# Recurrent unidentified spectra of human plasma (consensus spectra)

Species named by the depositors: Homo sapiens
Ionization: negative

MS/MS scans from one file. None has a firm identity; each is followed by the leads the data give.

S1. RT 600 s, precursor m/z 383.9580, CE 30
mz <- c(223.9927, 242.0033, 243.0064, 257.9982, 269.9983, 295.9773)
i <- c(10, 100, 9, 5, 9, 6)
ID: Likely iron adduct ion: FeC16H8O8-. (p = 0.74)

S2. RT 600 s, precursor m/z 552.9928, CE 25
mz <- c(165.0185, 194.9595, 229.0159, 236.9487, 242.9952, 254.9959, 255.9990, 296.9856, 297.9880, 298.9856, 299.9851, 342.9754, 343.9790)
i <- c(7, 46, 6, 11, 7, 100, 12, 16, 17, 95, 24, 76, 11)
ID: Likely inorganic or metal-containing ion. (p = 0.80)

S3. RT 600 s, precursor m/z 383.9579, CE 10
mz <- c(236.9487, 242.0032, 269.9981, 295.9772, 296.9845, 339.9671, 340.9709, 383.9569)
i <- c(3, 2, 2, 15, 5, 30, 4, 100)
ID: Likely iron adduct ion: FeC16H8O8-. (p = 0.74)

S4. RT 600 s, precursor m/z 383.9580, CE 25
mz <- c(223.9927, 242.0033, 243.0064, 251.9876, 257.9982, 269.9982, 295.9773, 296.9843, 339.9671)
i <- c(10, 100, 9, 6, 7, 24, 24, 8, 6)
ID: Likely iron adduct ion: FeC16H8O8-. (p = 0.74)

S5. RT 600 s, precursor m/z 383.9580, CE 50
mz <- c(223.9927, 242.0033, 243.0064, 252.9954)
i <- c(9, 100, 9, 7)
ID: Likely iron adduct ion: FeC16H8O8-. This scan alone may not settle the call. (p = 0.72)

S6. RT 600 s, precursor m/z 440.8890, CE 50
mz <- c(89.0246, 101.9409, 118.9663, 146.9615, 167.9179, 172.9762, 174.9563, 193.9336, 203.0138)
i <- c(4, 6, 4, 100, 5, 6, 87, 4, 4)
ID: Likely inorganic or metal-containing ion. (p = 0.80)

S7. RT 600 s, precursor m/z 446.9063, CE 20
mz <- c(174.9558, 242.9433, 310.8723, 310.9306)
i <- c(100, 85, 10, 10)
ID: Likely inorganic or metal-containing ion. (p = 0.80)

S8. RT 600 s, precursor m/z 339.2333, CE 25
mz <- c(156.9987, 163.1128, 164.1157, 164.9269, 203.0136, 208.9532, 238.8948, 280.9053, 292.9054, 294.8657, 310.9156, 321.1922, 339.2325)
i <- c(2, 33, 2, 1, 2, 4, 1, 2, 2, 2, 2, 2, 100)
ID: Tentatively 2,2`-Methylenebis(6-tert-butyl-p-cresol), Cc1cc(Cc2cc(C)cc(C(C)(C)C)c2O)c(O)c(C(C)(C)C)c1 (C23H32O2, [M-H]-). Class: Benzene and substituted derivatives. (p = 0.58).
Peak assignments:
  163.1128: C11H15O-
  339.2325: C23H31O2- precursor
Chance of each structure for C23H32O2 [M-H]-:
  2,2`-Methylenebis(6-tert-butyl-p-cresol), Cc1cc(Cc2cc(C)cc(C(C)(C)C)c2O)c(O)c(C(C)(C)C)c1: 0.58
  Cc1cc(O)c(C(C)(C)C)cc1Cc1cc(C(C)(C)C)c(O)cc1C: 0.06
  CCC(C)(C)c1ccc(O)c(Cc2cc(C(C)(C)CC)ccc2O)c1: 0.05
  Cc1cc(C(C)(C)C)cc(Cc2cc(C(C)(C)C)cc(C)c2O)c1O: 0.05
  Cc1cc(C(C)(C)C)cc(O)c1Cc1c(C)cc(C(C)(C)C)cc1O: 0.04
  none of these: 0.22

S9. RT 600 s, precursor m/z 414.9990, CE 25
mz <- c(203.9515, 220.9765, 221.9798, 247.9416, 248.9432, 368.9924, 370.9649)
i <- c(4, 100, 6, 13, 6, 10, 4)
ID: Likely inorganic or metal-containing ion. (p = 0.80)

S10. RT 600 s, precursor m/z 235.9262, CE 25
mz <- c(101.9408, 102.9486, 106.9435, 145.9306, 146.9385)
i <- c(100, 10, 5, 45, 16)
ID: Likely inorganic or metal-containing ion. (p = 0.80)

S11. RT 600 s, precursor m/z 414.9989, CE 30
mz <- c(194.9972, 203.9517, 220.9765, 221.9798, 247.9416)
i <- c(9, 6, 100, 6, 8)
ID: Likely inorganic or metal-containing ion. (p = 0.80)

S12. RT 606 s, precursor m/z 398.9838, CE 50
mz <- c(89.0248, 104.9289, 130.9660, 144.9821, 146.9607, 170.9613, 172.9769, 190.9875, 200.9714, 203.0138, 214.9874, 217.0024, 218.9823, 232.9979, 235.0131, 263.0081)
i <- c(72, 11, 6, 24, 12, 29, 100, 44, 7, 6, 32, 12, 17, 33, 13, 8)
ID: Likely inorganic or metal-containing ion. (p = 0.80)

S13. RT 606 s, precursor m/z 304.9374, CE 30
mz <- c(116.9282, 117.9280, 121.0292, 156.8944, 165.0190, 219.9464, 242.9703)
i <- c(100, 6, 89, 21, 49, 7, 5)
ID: Likely inorganic or metal-containing ion. (p = 0.65)

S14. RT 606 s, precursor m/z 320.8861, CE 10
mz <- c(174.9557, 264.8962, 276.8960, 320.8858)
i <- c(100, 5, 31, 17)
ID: Likely inorganic or metal-containing ion. (p = 0.80)

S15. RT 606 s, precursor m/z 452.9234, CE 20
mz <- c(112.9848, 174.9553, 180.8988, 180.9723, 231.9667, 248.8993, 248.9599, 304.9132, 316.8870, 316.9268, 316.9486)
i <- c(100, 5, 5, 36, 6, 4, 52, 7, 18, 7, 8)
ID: Likely inorganic or metal-containing ion. (p = 0.80)

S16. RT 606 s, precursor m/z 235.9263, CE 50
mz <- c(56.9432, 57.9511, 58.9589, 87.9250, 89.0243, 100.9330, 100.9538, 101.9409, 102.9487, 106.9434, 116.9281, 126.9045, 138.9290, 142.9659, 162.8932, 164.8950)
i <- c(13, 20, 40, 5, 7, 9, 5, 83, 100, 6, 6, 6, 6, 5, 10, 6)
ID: Likely inorganic or metal-containing ion. (p = 0.80)

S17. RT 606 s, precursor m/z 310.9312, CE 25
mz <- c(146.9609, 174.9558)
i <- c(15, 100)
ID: Likely inorganic or metal-containing ion. (p = 0.80)

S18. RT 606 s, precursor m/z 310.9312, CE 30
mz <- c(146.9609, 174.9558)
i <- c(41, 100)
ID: Likely inorganic or metal-containing ion. (p = 0.80)

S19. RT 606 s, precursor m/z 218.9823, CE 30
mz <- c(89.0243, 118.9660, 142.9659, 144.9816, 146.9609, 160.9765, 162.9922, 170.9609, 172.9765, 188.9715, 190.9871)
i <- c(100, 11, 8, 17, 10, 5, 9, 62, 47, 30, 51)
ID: Likely inorganic or metal-containing ion. (p = 0.80)

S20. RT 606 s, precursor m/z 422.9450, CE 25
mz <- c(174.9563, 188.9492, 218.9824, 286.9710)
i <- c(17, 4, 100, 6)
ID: Likely inorganic or metal-containing ion. (p = 0.80)

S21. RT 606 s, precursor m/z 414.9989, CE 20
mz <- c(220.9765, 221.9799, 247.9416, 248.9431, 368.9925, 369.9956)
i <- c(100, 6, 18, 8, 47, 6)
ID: Likely inorganic or metal-containing ion. (p = 0.80)

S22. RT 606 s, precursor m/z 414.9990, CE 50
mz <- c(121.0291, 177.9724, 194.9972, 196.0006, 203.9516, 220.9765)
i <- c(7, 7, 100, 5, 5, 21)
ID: Likely inorganic or metal-containing ion. This scan alone may not settle the call. (p = 0.78)
